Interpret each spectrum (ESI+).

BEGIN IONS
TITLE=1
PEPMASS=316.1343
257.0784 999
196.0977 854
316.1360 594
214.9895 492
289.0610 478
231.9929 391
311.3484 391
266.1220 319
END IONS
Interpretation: Composition C12H23NNaO7+; not identified further. This scan alone may not settle the call. It comes off at 0.6 min.

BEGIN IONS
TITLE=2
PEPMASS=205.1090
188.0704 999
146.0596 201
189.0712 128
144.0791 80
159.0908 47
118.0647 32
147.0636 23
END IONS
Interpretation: Formula candidates: C10H13N4O+ (score 0.86, explains 74%). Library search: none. It comes off at 1.5 min.

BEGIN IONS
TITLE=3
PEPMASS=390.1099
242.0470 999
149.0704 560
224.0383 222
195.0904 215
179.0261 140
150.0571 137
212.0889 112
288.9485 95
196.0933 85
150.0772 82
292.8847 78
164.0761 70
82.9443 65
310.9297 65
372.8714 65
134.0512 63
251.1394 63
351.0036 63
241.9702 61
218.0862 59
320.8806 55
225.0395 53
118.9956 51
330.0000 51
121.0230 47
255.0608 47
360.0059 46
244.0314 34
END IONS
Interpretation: Main product ions: 242.0470 C10H12NO4S+, 149.0704 C8H9N2O+. Likely COC(=O)c1cnc(CS(=O)c2nc3ccc(OC)cc3[nH]2)c(C)c1OC (C18H19N3O5S, [M+H]+). Class: Benzimidazoles. (p = 0.73). It comes off at 3.1 min.
Ranked candidates for C18H19N3O5S [M+H]+: COC(=O)c1cnc(CS(=O)c2nc3ccc(OC)cc3[nH]2)c(C)c1OC, p=73%; other, p=27%

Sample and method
Sample origin: Homo sapiens
Mass spectrometer: maXis
Study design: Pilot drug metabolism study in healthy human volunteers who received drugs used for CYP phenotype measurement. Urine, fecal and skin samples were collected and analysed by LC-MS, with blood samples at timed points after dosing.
Study: DrugMetabolism
Keywords: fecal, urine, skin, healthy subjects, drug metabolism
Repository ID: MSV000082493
